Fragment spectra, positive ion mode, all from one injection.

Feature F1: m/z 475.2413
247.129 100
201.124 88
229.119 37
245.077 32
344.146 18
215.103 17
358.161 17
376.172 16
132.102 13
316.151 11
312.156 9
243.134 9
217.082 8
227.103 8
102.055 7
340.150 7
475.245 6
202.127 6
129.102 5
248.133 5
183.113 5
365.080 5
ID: Tentative composition C20H35N4O9+. A better scan would help confirm this. Estimated probability 0.69. Elutes at 1.8 min.
Fragment ions: 102.055 C4H8NO2+; 129.102 C6H13N2O+; 132.102 C6H14NO2+; 183.113 C9H15N2O2+; 201.124 C9H17N2O3+; 215.103 C9H15N2O4+; 217.082 C8H13N2O5+; 227.103 C10H15N2O4+; 229.119 C10H17N2O4+; 243.134 C11H19N2O4+; 245.077 C9H13N2O6+; 247.129 C10H19N2O5+; 312.156 C14H22N3O5+; 316.151 C13H22N3O6+; 340.150 C15H22N3O6+; 344.146 C14H22N3O7+; 358.161 C15H24N3O7+; 376.172 C15H26N3O8+ (C5H9NO lost); 475.245 precursor

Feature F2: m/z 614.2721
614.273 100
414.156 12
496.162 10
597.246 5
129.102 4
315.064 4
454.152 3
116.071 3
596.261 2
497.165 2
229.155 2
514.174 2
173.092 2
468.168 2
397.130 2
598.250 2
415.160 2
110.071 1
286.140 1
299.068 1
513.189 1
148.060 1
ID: Mass differences fit NH3 to 597.246, H2O to 596.261. Small ions: 173.092 C7H13N2O3+, 129.102 C6H13N2O+, 116.071 C5H10NO2+, 110.071 C5H8N3+. No formula scored well. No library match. Elutes at 1.7 min.

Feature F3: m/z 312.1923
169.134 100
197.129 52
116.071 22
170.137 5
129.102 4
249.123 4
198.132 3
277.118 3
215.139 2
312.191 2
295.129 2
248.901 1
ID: [M+H]+ of C15H25N3O4; a weak lead is Pro-Val-Pro, CC(C)C(NC(=O)C1CCCN1)C(=O)N1CCCC1C(=O)O or something close to it. Estimated probability 0.52. Elutes at 1.9 min.
Chance of each structure for C15H25N3O4 [M+H]+: Pro-Val-Pro, CC(C)C(NC(=O)C1CCCN1)C(=O)N1CCCC1C(=O)O, p=0.30; Val-pro-pro, CC(C)C(N)C(=O)N1CCCC1C(=O)N1CCCC1C(=O)O, p=0.11; other, p=0.59
Fragment ions: 116.071 C5H10NO2+; 129.102 C6H13N2O+; 169.134 C9H17N2O+; 197.129 C10H17N2O2+; 249.123 C13H17N2O3+ (C2H9NO lost); 312.191 precursor

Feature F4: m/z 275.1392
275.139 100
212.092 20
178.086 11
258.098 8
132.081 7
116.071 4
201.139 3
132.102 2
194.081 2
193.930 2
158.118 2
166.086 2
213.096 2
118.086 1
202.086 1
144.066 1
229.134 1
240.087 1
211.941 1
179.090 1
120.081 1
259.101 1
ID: Tentative composition C15H19N2O3+. A better scan would help confirm this. Elutes at 2.2 min.

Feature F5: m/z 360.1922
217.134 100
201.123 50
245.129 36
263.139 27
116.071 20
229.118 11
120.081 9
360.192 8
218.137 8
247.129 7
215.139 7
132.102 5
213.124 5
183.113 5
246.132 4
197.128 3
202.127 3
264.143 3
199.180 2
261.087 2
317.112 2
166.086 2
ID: [M+H]+ of C19H25N3O4; a weak lead is Pro-Pro-Phe, O=C(O)C(Cc1ccccc1)NC(=O)C1CCCN1C(=O)C1CCCN1 or something close to it. Estimated probability 0.52. Elutes at 2.6 min.
Chance of each structure for C19H25N3O4 [M+H]+: Pro-Pro-Phe, O=C(O)C(Cc1ccccc1)NC(=O)C1CCCN1C(=O)C1CCCN1, p=0.52; Pro-Phe-Pro, O=C(NC(Cc1ccccc1)C(=O)N1CCCC1C(=O)O)C1CCCN1, p=0.07; Phe-Pro-Pro, NC(Cc1ccccc1)C(=O)N1CCCC1C(=O)N1CCCC1C(=O)O, p=0.03; other, p=0.38
Fragment ions: 116.071 C5H10NO2+; 120.081 C8H10N+; 132.102 C6H14NO2+; 183.113 C9H15N2O2+; 201.123 C9H17N2O3+; 213.124 C10H17N2O3+; 215.139 C10H19N2O3+; 217.134 C13H17N2O+; 229.118 C10H17N2O4+; 245.129 C14H17N2O2+; 263.139 C14H19N2O3+ (C5H7NO lost); 360.192 precursor

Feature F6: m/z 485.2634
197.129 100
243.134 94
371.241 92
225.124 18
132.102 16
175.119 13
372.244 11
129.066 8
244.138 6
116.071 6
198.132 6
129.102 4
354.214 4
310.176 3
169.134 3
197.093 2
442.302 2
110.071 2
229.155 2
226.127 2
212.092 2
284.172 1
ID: Possibly a dimer of the ion at 243.134. Small ions: 132.102 C6H14NO2+, 129.066 C5H9N2O2+, 116.071 C5H10NO2+. No formula scored well. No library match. Elutes at 1.9 min.

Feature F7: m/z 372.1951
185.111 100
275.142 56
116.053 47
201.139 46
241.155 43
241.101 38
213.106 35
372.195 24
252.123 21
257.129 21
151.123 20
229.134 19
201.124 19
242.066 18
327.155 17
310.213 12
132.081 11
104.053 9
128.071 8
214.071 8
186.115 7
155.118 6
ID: C17H30N3O4S+; most likely C17H29N3O4S as [M+H]+. No structure assigned. A better scan would help confirm this. Estimated probability 0.76. Elutes at 2.6 min.
Fragment ions: 104.053 C4H10NS+; 116.053 C5H10NS+; 128.071 C6H10NO2+; 132.081 C9H10N+; 151.123 C9H15N2+; 155.118 C8H15N2O+; 185.111 C9H17N2S+; 201.124 C9H17N2O3+; 201.139 C13H17N2+; 213.106 C10H17N2OS+; 229.134 C14H17N2O+; 241.101 C11H17N2O2S+; 241.155 C12H21N2O3+; 252.123 C13H18NO4+; 257.129 C15H17N2O2+; 275.142 C12H23N2O3S+ (C5H7NO lost); 310.213 C16H28N3O3+ (CH2OS lost); 372.195 precursor

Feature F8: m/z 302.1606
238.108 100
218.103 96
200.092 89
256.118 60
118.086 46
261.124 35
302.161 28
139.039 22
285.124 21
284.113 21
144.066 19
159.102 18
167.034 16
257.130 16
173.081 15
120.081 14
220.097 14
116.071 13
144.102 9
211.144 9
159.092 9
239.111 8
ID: Tentative composition C14H24NO6+. Another ion of the same compound would help confirm this. Estimated probability 0.72. Elutes at 2.3 min.
Fragment ions: 116.071 C5H10NO2+; 118.086 C5H12NO2+; 120.081 C8H10N+; 139.039 C7H7O3+; 144.066 C6H10NO3+; 144.102 C7H14NO2+; 159.102 C8H15O3+; 173.081 C8H13O4+; 200.092 C9H14NO4+; 218.103 C9H16NO5+ (C5H8O lost); 220.097 C12H14NO3+ (C2H10O3 lost); 238.108 C12H16NO4+ (C2H8O2 lost); 256.118 C12H18NO5+ (C2H6O lost); 302.161 precursor

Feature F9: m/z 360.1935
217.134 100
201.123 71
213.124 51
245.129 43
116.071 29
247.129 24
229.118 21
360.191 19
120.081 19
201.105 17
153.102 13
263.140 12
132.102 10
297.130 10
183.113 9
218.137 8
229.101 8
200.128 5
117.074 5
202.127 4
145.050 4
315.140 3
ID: Reads as calcium adduct ion (CaC15H32N2O5+). Estimated probability 0.52. Elutes at 2.5 min.

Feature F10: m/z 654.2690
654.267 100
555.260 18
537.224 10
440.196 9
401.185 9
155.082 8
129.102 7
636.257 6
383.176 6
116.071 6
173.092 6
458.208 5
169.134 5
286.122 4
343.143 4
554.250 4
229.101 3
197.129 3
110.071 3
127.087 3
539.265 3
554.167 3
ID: Small ions: 173.092 C7H13N2O3+, 169.134 C9H17N2O+, 155.082 C7H11N2O2+, 129.102 C6H13N2O+, 127.087 C6H11N2O+, 116.071 C5H10NO2+, 110.071 C5H8N3+. Often a marker: 110.071 (histidine immonium); isomers are possible. No formula scored well. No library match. Elutes at 2.3 min.

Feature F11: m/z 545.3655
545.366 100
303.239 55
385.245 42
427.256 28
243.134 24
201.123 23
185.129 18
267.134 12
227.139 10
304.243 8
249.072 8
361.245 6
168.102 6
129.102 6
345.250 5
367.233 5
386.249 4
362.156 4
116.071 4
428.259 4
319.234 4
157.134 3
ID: [M+H]+ of C25H48N6O7; a weak lead is CC(=O)N(O)CCCCCNC(=O)CCC(=O)NCCCCCNC(=O)CCC(=O)N(O)CCCCCN or something close to it. Estimated probability 0.52. Elutes at 2.1 min.
Chance of each structure for C25H48N6O7 [M+H]+: CC(=O)N(O)CCCCCNC(=O)CCC(=O)N(O)CCCCCNC(=O)CCC(=O)NCCCCCN, p=0.15; CC(=O)NCCCCCNC(=O)CCC(=O)N(O)CCCCCNC(=O)CCC(=O)N(O)CCCCCN, p=0.08; CC(=O)N(O)CCCCCNC(=O)CCC(=O)NCCCCCNC(=O)CCC(=O)N(O)CCCCCN, p=0.05; other, p=0.72
Fragment ions: 116.071 C5H10NO2+; 129.102 C6H13N2O+; 157.134 C8H17N2O+; 168.102 C9H14NO2+; 185.129 C9H17N2O2+; 201.123 C9H17N2O3+; 227.139 C11H19N2O3+; 243.134 C11H19N2O4+; 249.072 C8H13N2O7+; 267.134 C13H19N2O4+; 303.239 C14H31N4O3+; 319.234 C14H31N4O4+; 345.250 C16H33N4O4+; 361.245 C16H33N4O5+; 367.233 C18H31N4O4+; 385.245 C18H33N4O5+; 427.256 C20H35N4O6+; 545.366 precursor

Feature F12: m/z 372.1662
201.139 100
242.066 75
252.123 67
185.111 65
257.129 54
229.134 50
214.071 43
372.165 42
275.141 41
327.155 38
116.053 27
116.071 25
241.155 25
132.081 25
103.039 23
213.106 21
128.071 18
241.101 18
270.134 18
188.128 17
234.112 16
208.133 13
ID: Ion formula C17H26NO8+; adduct and structure open. A better scan would help confirm this. Some main peaks are unassigned, so the spectrum may be mixed. Elutes at 2.6 min.

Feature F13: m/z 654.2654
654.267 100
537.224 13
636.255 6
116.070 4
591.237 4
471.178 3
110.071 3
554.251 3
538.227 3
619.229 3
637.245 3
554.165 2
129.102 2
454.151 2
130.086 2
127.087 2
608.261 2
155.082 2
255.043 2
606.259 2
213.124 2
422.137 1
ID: Mass differences fit H2O to 636.255, H2O + NH3 to 619.229, CH2O2 to 608.261. Candidate ion formulas, none certain: C33H40N3O11+ (90% of fragment height). The first would be C33H39N3O11 as [M+H]+. Under C33H40N3O11+: fragment formulas: 636.255 C33H38N3O10+, 619.229 C33H35N2O10+, 608.261 C32H38N3O9+, 554.251 C29H36N3O8+, 554.165 C28H28NO11+, 537.224 C29H33N2O8+, 471.178 C24H27N2O8+, 454.151 C24H24NO8+, 213.124 C10H17N2O3+, 155.082 C7H11N2O2+, 130.086 C6H12NO2+, 129.102 C6H13N2O+, 127.087 C6H11N2O+, 116.070 C5H10NO2+, 110.071 C5H8N3+. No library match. Elutes at 2.2 min.

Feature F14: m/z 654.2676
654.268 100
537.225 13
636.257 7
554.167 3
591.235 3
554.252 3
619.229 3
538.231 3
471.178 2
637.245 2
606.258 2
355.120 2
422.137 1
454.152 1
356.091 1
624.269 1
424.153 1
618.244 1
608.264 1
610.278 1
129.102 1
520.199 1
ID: Mass differences fit H2O to 636.257, H2O + NH3 to 619.229. Candidate ion formulas, none certain: C31H37FN7O8+ (95% of fragment height); C34H36N7O7+ (95% of fragment height). The first would be C31H36FN7O8 as [M+H]+. Under C31H37FN7O8+: assigned ions: 636.257 C31H35FN7O7+, 619.229 C31H32FN6O7+, 610.278 C30H37FN7O6+, 608.264 C30H35FN7O6+, 606.258 C31H36N5O8+, 591.235 C30H32FN6O6+, 554.167 C26H25FN5O8+, 129.102 C6H13N2O+. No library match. Elutes at 2.2 min.

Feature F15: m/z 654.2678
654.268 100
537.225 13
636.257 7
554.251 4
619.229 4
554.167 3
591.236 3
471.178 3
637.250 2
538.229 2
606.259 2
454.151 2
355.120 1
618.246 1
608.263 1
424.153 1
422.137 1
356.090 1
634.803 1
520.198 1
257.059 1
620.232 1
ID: Mass differences fit H2O to 636.257, H2O + NH3 to 619.229, 2 H2O to 618.246, CH2O2 to 608.263. No formula scored well. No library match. Elutes at 2.0 min.

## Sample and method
Organism or sample type: Streptomyces sp. OK885
Mass spectrometer: Q Exactive
Study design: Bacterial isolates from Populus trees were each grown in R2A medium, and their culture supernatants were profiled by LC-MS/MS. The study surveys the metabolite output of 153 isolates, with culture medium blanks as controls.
Strain: Streptomyces sp. OK885
Method: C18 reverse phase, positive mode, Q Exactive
Extract: methanol-water (1:1)
Medium: R2A
Material: culture supernatant
Dataset: Populus trees 153 microbial isolates
Tags: Populus tree, Plant-microbiome
Repository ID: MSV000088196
